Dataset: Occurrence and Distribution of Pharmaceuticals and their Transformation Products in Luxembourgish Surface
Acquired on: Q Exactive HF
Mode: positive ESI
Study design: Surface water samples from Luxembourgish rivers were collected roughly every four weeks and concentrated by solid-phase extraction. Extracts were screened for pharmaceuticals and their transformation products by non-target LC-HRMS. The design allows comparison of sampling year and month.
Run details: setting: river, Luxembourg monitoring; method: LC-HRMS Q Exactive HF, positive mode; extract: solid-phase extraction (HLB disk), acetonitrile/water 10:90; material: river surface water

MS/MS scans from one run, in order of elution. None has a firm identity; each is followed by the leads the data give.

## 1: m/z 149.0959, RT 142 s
>30% | 121.0283, 121.0647 [C8H9O+ loss of C2H4], 149.0960 [precursor]
10-30% | 93.0699 [C7H9+ loss of C3H4O], 107.0854 [C8H11+ loss of C2H2O], 109.0647 [C7H9O+ loss of C3H4], 121.0395, 121.1011 [C9H13+ loss of CO], 131.0490
<10% | 65.0386 [C5H5+ loss of C5H8O], 79.0541 [C6H7+ loss of C4H6O], 81.0698 [C6H9+ loss of C4H4O], 83.9988, 88.0299, 91.0542 [C7H7+ loss of C3H6O], 105.0333 [C7H5O+ loss of C3H8], 107.0491 [C7H7O+ loss of C3H6], 111.0233, 131.0855 [C10H11+ loss of H2O]
Assignment: Composition C10H13O+; not identified further. (p = 1.00)

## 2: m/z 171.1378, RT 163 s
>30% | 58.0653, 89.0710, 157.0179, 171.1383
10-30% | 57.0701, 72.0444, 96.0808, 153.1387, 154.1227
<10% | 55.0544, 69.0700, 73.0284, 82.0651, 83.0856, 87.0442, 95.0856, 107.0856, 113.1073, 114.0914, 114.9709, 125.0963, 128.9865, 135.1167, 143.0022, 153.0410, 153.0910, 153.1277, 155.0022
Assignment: C10H19O2+; most likely C10H18O2 as [M+H]+. No structure assigned.

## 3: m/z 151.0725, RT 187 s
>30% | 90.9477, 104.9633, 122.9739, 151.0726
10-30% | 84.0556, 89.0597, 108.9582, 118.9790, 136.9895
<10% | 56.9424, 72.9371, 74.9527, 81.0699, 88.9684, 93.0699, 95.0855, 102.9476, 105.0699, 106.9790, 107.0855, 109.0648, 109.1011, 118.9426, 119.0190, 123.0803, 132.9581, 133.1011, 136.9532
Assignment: Fragments with one fitting formula: 95.0855 C7H11+, 89.0597 C4H9O2+.

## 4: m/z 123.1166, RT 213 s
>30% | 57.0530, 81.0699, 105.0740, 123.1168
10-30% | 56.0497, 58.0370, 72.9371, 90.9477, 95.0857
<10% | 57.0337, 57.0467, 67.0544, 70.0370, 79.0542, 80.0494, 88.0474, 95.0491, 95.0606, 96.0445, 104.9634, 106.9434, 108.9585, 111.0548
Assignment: Composition C9H15+; not identified further.

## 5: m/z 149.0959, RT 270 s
>30% | 121.0284, 121.0648 [C8H9O+ loss of C2H4], 149.0960 [precursor]
10-30% | 65.0386 [C5H5+ loss of C5H8O], 93.0699 [C7H9+ loss of C3H4O], 107.0490 [C7H7O+ loss of C3H6], 107.0855 [C8H11+ loss of C2H2O], 109.0648 [C7H9O+ loss of C3H4], 111.0231, 121.1012 [C9H13+ loss of CO], 131.0492
<10% | 91.0541 [C7H7+ loss of C3H6O], 93.0336 [C6H5O+ loss of C4H8], 105.0336 [C7H5O+ loss of C3H8], 125.0026
Assignment: Composition C10H13O+; not identified further. (p = 1.00)

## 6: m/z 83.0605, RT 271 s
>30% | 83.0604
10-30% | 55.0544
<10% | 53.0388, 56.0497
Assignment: C4H7N2+; most likely C4H6N2 as [M+H]+. No structure assigned.

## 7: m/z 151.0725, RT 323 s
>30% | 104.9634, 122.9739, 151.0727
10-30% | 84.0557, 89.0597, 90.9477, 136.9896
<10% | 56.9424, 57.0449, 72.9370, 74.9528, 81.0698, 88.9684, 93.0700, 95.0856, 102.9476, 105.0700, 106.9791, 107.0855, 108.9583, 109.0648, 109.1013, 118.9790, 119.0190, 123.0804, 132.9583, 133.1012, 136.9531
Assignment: Fragments with one fitting formula: 95.0856 C7H11+, 89.0597 C4H9O2+.

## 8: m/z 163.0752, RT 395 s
>30% | 121.0648 [C8H9O+ loss of C2H2O], 163.0753 [precursor]
10-30% | 89.0599, 102.9680, 105.0335 [C7H5O+ loss of C3H6O], 107.0853 [C8H11+ loss of C2O2], 145.0647 [C10H9O+ loss of H2O], 148.9734
<10% | 55.0544 [C4H7+], 57.0700, 81.0699 [C6H9+ loss of C4H2O2], 84.9595, 88.9523, 93.0699 [C7H9+ loss of C3H2O2], 95.0856, 107.0492 [C7H7O+ loss of C3H4O], 107.0704, 117.0698 [C9H9+ loss of CH2O2], 118.9791, 119.0856 [C9H11+ loss of CO2], 120.9786, 121.1012, 133.0285 [C8H5O2+ loss of C2H6], 134.9739, 135.0442 [C8H7O2+ loss of C2H4], 135.0804 [C9H11O+ loss of CO], 135.1168, 145.1008
Assignment: C10H11O2+; most likely C10H10O2 as [M+H]+. No structure assigned. (p = 0.83).
Chance of each structure for C10H10O2 [M+H]+: p-hydroxyphenylbut-3-ene-2-one, CC(=O)C=Cc1ccc(O)cc1 (0.07); 2-methoxycinnamaldehyde, COc1ccccc1C=CC=O (0.05); 3,6-dimethyl-3a,6a-dihydropentalene-1,4-dione, CC1=CC(=O)C2C(C)=CC(=O)C12 (0.05); other (0.83)
